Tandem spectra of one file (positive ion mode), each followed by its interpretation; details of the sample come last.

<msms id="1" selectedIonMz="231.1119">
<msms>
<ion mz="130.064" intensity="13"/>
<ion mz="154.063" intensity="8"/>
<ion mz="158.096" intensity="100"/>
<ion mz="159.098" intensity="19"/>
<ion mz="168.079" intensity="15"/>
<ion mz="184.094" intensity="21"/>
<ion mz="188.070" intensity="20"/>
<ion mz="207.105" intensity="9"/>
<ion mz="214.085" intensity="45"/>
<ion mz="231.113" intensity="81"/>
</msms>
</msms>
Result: Likely Tetrahydroharman-3-carboxylic acid, CC1NC(C(=O)O)Cc2c1[nH]c1ccccc21 (C13H14N2O2, [M+H]+). Likely class: Harmala alkaloids. A better scan would help confirm this. Confidence 0.77. tR 136 s.
Peak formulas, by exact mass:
- 158.096 C11H12N+
- 168.079 C12H10N+
- 188.070 C11H10NO2+
- 214.085 C13H12NO2+
- 231.113 C13H15N2O2+ (precursor)
Possible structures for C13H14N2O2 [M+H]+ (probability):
- 0.77 Tetrahydroharman-3-carboxylic acid, CC1NC(C(=O)O)Cc2c1[nH]c1ccccc21
- 0.23 something else

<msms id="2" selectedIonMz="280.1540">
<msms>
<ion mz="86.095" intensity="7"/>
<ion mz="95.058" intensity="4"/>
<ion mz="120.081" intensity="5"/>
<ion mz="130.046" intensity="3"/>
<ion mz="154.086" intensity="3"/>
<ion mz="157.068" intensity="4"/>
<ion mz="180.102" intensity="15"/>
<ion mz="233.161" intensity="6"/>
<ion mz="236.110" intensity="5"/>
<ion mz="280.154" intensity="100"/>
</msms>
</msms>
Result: Ion formula probably C15H22NO4+. tR 137 s.

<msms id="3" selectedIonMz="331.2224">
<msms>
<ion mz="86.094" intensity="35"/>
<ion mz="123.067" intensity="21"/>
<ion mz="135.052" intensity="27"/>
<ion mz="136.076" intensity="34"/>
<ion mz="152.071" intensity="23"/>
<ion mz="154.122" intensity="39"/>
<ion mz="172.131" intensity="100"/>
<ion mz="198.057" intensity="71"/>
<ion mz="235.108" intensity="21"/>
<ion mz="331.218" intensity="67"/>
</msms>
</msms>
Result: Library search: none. No formula scored well. tR 139 s.

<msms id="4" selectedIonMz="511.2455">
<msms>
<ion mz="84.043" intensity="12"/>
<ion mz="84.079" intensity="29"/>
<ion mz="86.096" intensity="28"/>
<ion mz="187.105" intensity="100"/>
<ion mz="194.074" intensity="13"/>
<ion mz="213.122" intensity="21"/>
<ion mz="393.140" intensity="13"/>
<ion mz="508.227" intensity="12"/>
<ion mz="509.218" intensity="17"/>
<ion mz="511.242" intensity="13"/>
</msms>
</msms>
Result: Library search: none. No formula scored well. Low-mass fragments fit 86.096 C5H12N+. tR 141 s.

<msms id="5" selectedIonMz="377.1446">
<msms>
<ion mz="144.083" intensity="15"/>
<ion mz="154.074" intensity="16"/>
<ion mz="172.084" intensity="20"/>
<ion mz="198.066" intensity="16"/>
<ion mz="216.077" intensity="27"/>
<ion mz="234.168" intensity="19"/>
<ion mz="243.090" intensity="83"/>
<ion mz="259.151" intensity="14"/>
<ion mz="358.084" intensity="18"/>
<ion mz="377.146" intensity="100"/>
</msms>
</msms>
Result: Ion formula probably C17H21N4O6+. tR 143 s.

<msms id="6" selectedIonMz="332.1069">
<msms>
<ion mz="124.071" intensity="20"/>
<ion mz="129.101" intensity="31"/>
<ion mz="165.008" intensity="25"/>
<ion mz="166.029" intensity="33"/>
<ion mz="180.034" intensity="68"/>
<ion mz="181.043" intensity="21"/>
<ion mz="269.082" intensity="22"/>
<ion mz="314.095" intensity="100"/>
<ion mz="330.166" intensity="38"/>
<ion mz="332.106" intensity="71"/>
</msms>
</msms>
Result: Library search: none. No formula scored well. Losses from the precursor: H2O to 314.095. tR 143 s.

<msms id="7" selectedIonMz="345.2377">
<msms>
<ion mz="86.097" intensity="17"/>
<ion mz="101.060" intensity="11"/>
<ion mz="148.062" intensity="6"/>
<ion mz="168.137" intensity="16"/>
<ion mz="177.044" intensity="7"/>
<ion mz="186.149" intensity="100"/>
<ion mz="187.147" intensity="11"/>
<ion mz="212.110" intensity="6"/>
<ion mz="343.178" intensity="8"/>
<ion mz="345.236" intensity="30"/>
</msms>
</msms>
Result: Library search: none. Ranked ion formulas (unconfirmed): C17H33N2O5+ (score 0.36, explains 68%). Low-mass fragments fit 101.060 C5H9O2+, 86.097 C5H12N+. tR 146 s.

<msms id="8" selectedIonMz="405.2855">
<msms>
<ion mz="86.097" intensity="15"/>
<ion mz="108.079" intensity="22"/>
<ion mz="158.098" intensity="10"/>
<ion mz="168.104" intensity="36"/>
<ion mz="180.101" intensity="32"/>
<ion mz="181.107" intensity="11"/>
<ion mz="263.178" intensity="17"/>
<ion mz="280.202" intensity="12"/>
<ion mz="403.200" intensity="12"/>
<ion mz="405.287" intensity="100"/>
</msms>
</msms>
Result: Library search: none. No formula scored well. Low-mass fragments fit 86.097 C5H12N+. tR 147 s.

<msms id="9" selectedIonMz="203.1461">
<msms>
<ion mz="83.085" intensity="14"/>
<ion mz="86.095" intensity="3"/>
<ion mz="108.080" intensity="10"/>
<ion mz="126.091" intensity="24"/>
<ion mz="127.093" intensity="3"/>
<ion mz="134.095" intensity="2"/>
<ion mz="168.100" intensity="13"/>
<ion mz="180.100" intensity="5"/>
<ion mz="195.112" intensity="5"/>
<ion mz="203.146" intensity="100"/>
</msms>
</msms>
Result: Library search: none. No formula scored well. Low-mass fragments fit 83.085 C6H11+. tR 147 s.

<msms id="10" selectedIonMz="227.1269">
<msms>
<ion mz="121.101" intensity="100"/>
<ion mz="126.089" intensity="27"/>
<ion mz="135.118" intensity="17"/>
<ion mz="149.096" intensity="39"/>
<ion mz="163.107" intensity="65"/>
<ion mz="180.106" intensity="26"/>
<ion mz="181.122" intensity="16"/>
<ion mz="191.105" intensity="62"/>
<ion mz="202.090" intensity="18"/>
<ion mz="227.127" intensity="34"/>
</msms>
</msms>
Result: Ion formula C12H19O4+; adduct and structure open. tR 147 s.

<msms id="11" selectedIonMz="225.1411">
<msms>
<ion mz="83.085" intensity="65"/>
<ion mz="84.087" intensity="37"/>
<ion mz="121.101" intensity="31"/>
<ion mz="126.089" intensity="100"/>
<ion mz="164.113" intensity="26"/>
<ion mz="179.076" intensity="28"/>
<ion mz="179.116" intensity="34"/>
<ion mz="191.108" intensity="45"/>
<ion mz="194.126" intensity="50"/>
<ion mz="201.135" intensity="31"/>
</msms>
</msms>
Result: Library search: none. No formula scored well. Low-mass fragments fit 121.101 C9H13+, 83.085 C6H11+. tR 150 s.

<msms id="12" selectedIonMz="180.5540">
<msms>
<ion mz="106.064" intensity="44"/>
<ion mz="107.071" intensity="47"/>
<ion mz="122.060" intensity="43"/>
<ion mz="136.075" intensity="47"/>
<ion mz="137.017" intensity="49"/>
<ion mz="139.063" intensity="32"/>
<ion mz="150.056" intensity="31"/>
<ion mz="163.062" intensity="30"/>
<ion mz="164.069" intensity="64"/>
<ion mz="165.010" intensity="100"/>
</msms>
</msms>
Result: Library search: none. No formula scored well. tR 151 s.

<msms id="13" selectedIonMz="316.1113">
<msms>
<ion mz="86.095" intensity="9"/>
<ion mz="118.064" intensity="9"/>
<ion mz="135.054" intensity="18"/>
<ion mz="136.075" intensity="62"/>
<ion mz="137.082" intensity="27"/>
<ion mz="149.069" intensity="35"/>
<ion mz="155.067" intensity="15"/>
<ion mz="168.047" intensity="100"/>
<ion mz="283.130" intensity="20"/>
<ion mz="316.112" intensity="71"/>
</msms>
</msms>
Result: Likely Omeprazole 4-desmethylthioether, COc1ccc2nc(SCc3[nH]cc(C)c(=O)c3C)[nH]c2c1 (C16H17N3O2S, [M+H]+). Confidence 0.79. tR 153 s.
Peak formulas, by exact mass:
- 86.095 C5H12N+
- 118.064 C8H8N+
- 135.054 C7H7N2O+
- 136.075 C8H10NO+ (*Cc1[nH]cc(C)c(=O)c1C)
- 137.082 C8H11NO+•
- 168.047 C8H10NOS+ (*SCc1[nH]cc(C)c(=O)c1C)
- 283.130 C16H17N3O2+•
- 316.112 C16H18N3O2S+ (precursor)
Possible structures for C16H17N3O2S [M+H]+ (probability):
- 0.79 Omeprazole 4-desmethylthioether, COc1ccc2nc(SCc3[nH]cc(C)c(=O)c3C)[nH]c2c1
- 0.05 5-O-Desmethyl Omeprazole Sulfide, COc1c(C)cnc(CSc2nc3ccc(O)cc3[nH]2)c1C
- 0.16 something else

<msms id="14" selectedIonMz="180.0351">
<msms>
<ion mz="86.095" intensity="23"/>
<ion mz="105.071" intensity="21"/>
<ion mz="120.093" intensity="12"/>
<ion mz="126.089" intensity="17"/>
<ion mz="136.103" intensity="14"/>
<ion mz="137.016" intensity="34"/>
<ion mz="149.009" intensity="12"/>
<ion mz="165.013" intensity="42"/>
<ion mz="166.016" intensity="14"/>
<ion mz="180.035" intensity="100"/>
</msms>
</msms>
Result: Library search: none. No formula scored well. tR 153 s.

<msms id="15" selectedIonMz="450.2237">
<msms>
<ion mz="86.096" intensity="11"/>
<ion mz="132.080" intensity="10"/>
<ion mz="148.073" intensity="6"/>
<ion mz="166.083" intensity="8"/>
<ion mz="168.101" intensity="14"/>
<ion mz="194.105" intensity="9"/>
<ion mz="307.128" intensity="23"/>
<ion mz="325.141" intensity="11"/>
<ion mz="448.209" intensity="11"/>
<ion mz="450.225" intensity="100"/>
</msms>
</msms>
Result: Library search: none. No formula scored well. Low-mass fragments fit 132.080 C9H10N+, 86.096 C5H12N+. tR 155 s.

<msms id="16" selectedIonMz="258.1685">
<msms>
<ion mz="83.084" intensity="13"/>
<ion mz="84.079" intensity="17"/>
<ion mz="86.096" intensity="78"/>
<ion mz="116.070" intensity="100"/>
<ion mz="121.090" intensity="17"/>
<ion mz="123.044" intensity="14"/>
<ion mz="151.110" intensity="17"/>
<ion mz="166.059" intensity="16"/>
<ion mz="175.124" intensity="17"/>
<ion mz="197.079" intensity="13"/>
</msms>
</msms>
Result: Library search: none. No formula scored well. Low-mass fragments fit 116.070 C5H10NO2+, 86.096 C5H12N+. tR 158 s.

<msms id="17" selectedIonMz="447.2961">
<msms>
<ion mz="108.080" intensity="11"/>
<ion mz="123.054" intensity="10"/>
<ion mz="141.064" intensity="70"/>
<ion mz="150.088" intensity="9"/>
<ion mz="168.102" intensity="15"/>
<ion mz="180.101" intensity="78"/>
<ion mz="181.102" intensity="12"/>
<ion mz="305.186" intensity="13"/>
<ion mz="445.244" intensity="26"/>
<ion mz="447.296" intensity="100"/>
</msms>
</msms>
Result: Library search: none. No formula scored well. Low-mass fragments fit 108.080 C7H10N+. tR 160 s.

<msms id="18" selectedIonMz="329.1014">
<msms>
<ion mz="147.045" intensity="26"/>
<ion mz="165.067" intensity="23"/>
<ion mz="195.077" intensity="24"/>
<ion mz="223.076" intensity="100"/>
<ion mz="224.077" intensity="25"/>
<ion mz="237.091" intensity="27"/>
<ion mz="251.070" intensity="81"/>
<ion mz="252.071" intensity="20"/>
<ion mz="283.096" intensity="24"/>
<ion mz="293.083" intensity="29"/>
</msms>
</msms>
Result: Ion formula C18H17O6+; adduct and structure open. A better scan would help confirm this. Confidence 0.91. tR 161 s.
Peak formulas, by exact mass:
- 223.076 C15H11O2+
- 237.091 C16H13O2+
- 251.070 C16H11O3+
- 283.096 C17H15O4+

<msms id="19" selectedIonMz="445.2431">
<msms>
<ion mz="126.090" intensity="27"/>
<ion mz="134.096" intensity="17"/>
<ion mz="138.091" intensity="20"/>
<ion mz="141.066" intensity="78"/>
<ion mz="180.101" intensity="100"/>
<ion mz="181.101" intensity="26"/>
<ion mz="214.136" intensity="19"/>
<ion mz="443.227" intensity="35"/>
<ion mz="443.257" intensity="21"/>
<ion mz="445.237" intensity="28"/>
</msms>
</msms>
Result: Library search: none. No formula scored well. Low-mass fragments fit 138.091 C8H12NO+, 134.096 C9H12N+. tR 161 s.

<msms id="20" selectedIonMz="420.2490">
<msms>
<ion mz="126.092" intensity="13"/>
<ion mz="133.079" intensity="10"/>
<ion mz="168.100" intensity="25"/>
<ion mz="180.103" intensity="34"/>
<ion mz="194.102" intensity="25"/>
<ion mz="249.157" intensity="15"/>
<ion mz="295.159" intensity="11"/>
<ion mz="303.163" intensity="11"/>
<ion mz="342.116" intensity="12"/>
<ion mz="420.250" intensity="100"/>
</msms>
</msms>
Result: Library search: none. No formula scored well. tR 162 s.

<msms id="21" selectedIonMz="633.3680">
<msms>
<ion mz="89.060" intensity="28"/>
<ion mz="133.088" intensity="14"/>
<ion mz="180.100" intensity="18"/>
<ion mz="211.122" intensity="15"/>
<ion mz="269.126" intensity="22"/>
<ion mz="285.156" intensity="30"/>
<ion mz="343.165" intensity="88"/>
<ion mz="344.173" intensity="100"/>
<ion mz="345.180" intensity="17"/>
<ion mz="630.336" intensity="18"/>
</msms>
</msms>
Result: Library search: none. No formula scored well. Low-mass fragments fit 89.060 C4H9O2+. tR 163 s.

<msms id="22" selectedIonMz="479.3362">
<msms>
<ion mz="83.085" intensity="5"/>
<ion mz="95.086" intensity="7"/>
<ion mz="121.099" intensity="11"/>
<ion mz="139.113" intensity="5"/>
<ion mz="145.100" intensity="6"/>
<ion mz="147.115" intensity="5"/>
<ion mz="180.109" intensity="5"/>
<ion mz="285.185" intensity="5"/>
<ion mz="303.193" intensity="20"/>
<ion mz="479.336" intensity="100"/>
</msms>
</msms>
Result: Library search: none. No formula scored well. Low-mass fragments fit 145.100 C11H13+, 83.085 C6H11+. tR 167 s.

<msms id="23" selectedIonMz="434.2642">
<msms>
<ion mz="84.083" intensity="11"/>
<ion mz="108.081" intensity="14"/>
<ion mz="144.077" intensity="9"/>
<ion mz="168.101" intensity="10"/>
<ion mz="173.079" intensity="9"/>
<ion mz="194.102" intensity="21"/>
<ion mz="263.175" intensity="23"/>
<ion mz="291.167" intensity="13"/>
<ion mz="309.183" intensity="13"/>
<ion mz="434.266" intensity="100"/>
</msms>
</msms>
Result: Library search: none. No formula scored well. tR 168 s.

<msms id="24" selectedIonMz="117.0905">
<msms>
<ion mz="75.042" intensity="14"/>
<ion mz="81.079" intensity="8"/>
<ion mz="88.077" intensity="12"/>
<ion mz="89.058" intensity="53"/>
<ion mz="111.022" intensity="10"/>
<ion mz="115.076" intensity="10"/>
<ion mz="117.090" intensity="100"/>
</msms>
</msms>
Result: Ion formula probably C6H13O2+. tR 172 s.

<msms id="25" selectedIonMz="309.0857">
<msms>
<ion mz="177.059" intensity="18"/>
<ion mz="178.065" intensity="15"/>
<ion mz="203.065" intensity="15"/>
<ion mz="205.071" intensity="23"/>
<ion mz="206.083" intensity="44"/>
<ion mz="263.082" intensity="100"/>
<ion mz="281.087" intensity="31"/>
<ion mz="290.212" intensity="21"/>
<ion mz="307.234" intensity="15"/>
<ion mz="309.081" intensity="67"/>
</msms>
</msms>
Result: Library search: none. No formula scored well. tR 175 s.

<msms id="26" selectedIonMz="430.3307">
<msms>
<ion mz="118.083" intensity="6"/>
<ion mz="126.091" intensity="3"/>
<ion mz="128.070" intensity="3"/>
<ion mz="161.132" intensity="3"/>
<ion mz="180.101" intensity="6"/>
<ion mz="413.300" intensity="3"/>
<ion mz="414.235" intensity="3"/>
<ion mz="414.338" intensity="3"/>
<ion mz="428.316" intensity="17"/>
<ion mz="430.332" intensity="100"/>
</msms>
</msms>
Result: Ion formula probably C27H44NO3+. tR 175 s.

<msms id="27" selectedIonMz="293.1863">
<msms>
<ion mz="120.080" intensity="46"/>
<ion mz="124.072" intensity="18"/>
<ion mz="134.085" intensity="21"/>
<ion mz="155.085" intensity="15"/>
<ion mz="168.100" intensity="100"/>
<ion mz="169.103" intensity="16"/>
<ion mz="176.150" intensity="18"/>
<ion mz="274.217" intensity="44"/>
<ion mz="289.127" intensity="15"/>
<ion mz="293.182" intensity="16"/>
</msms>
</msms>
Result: Ion formula probably C16H25N2O3+. Possibly formed in the source. tR 176 s.

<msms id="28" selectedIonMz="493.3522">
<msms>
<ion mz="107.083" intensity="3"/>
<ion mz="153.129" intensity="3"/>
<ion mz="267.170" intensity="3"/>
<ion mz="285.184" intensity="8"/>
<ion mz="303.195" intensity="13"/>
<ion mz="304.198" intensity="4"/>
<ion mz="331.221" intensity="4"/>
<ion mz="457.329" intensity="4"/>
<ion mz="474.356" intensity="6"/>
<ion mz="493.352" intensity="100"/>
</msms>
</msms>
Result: Ion formula probably C29H49O6+. tR 178 s.

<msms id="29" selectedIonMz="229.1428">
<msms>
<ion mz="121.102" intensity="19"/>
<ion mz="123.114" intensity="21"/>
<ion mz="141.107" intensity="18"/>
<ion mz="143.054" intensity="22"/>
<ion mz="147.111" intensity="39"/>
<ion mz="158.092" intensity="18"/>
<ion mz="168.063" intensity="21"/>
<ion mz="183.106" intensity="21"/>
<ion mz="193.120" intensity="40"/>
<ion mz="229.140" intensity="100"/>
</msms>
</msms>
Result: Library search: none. No formula scored well. Losses from the precursor: 2 H2O to 193.120. tR 180 s.

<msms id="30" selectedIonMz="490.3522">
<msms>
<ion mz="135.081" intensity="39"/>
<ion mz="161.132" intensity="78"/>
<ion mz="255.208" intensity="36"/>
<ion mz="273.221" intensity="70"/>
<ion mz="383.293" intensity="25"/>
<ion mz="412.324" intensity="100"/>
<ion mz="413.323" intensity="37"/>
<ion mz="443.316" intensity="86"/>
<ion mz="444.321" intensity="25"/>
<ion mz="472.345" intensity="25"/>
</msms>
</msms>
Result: Ion formula C29H48NO5+; adduct and structure open. Confidence 0.97. tR 180 s.
Peak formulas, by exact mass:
- 135.081 C9H11O+
- 161.132 C12H17+
- 273.221 C19H29O+
- 383.293 C26H39O2+
- 413.323 C24H45O5+
- 443.316 C28H43O4+

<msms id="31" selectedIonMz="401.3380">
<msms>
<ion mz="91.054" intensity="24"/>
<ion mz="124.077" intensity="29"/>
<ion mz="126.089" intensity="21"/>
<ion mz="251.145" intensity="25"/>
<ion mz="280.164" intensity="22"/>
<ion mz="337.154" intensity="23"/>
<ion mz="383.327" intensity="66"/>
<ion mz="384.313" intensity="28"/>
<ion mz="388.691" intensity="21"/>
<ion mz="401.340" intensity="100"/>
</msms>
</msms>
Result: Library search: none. No formula scored well. Losses from the precursor: H2O to 383.327. Low-mass fragments fit 91.054 C7H7+. tR 181 s.

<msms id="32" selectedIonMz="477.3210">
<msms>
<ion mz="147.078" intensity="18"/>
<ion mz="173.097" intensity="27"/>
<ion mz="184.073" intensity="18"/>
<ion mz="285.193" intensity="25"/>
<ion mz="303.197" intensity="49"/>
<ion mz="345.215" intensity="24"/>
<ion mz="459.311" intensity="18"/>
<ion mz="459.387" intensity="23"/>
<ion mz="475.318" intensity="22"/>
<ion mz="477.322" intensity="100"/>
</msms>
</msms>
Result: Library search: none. No formula scored well. Losses from the precursor: H2O to 459.311. tR 182 s.

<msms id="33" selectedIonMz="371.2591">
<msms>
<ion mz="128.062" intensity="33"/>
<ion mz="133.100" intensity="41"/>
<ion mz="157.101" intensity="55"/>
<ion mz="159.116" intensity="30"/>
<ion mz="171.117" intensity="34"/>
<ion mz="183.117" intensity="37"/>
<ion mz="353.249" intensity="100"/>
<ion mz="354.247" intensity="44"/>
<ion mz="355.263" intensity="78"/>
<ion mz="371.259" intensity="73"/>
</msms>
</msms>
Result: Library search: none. No formula scored well. Losses from the precursor: H2O to 353.249. Low-mass fragments fit 171.117 C13H15+, 159.116 C12H15+, 157.101 C12H13+. tR 185 s.

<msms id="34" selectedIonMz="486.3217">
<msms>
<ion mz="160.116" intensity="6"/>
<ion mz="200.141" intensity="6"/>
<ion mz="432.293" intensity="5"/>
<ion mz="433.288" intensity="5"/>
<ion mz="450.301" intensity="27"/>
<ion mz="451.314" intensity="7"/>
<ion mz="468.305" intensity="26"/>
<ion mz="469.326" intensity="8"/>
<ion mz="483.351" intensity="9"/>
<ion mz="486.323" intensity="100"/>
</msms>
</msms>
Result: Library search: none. No formula scored well. Losses from the precursor: 2 H2O to 450.301. tR 186 s.
